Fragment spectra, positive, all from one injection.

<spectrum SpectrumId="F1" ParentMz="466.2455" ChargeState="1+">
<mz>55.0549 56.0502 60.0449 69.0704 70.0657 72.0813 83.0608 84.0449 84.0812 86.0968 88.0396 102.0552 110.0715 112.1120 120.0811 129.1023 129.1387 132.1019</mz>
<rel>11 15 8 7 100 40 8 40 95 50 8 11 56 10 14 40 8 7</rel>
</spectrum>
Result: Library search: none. Formula candidates: C25H32N5O4+, score 0.26. Low-mass fragments fit 129.1387 C7H17N2+, 120.0811 C8H10N+, 112.1120 C7H14N+, 110.0715 C5H8N3+, 102.0552 C4H8NO2+, 88.0396 C3H6NO2+, 86.0968 C5H12N+, 84.0812 C5H10N+, 84.0449 C4H6NO+, 83.0608 C4H7N2+, 72.0813 C4H10N+, 70.0657 C4H8N+, 69.0704 C5H9+, 60.0449 C2H6NO+, 56.0502 C3H6N+, 55.0549 C4H7+. Eluted at 370 s.

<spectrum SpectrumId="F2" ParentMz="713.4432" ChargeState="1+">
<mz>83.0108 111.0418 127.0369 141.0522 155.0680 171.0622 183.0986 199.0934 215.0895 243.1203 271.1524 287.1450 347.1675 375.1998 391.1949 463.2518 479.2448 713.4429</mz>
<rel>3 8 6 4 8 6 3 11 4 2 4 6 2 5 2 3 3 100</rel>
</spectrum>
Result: [M+Na]+ of C36H66O12; best candidate, uncertain: Octoxynol-11, CC(C)(C)CC(C)(C)c1ccc(OCCOCCOCCOCCOCCOCCOCCOCCOCCOCCOCCO)cc1. Likely class: Benzene and substituted derivatives. Eluted at 180 s.
Fragment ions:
  83.0108 C2H4NaO2+
  111.0418 C4H8NaO2+
  127.0369 C4H8NaO3+
  141.0522 C5H10NaO3+
  155.0680 C6H12NaO3+
  183.0986 C8H16NaO3+
  199.0934 C8H16NaO4+
  215.0895 C8H16NaO5+
  243.1203 C10H20NaO5+
  271.1524 C12H24NaO5+
  287.1450 C21H19O+
  347.1675 C14H28NaO8+
  375.1998 C16H32NaO8+
  391.1949 C16H32NaO9+
  463.2518 C20H40NaO10+
  479.2448 C20H40NaO11+
  713.4429 C36H66NaO12+ (precursor)
Possible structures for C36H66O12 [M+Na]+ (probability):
  Octoxynol-11, CC(C)(C)CC(C)(C)c1ccc(OCCOCCOCCOCCOCCOCCOCCOCCOCCOCCOCCO)cc1: 0.51
  not listed: 0.49

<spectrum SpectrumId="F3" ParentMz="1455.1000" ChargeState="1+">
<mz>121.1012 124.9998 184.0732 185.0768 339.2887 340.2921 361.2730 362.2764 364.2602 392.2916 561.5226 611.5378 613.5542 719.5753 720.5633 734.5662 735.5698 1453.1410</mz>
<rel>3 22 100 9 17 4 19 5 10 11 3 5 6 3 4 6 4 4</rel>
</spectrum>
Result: Ion formula probably C79H158NO17P2+. Eluted at 259 s.
Fragment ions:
  124.9998 C2H6O4P+
  184.0732 C5H15NO4P+
  339.2887 C21H39O3+
  361.2730 C23H37O3+
  364.2602 C18H39NO4P+
  392.2916 C20H43NO4P+

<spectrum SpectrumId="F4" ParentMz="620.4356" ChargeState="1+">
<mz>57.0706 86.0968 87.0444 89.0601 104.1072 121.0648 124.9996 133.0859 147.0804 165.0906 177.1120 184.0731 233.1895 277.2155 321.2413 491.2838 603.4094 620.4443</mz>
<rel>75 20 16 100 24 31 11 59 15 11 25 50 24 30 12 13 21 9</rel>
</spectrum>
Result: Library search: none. Formula candidates: C32H62NO10+, score 0.70. If C32H62NO10+: assigned ions: 603.4094 C32H59O10+, 491.2838 C24H43O10+, 277.2155 C18H29O2+, 233.1895 C16H25O+, 177.1120 C8H17O4+, 165.0906 C10H13O2+, 147.0804 C10H11O+, 133.0859 C6H13O3+, 121.0648 C8H9O+, 89.0601 C4H9O2+, 87.0444 C4H7O2+, 57.0706 C4H9+. Losses from the precursor: NH3 to 603.4094. Eluted at 181 s.

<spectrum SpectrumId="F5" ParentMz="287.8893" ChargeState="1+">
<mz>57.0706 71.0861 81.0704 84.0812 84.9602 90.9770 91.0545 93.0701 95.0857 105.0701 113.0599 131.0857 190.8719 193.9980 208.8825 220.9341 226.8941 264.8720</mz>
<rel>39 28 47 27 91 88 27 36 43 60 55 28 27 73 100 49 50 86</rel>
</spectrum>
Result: Ion formula probably C5H4BrN3NaOS2+. Some main peaks are unassigned, so the spectrum may be mixed. Eluted at 359 s.

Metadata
Source: Mus musculus
Mass spectrometer: Q Exactive Plus
Time: 10 days of treatment
Health: uninfected
Intestine segment position: B
Treatment: none (uninfected)
Material: large intestine tissue
Project: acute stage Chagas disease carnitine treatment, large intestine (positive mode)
